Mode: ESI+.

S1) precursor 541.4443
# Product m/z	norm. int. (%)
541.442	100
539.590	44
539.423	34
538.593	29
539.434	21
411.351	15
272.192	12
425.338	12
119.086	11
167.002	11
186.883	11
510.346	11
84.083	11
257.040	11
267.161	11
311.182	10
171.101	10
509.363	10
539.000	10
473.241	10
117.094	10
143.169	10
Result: Low-mass fragments fit 119.086 C9H11+. Eluted at 9.4 min.

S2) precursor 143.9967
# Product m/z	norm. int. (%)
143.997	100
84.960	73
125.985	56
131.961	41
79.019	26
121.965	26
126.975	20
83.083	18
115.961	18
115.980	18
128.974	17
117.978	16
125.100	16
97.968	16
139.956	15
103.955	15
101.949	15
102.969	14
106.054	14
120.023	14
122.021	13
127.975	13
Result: Precursor loses H2O to 125.985, C3H6 to 101.949. Low-mass fragments fit 79.019 C5H3O+. Eluted at 10.0 min.

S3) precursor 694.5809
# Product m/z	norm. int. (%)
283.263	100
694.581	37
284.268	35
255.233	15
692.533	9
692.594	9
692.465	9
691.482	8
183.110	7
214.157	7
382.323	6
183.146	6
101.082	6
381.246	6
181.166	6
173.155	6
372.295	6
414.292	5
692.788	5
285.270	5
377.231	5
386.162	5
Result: Low-mass fragments fit 101.082 C3H9N4+. Eluted at 9.9 min.

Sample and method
Listed for the study as a whole: Homo sapiens, environmental samples
Acquired on: maXis
Preparation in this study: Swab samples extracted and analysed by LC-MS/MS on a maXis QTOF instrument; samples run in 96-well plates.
This injection: material: house floor surface
Data set: Amazon skin and environmental samples
Keywords: Amazon, skin, environment
Accession: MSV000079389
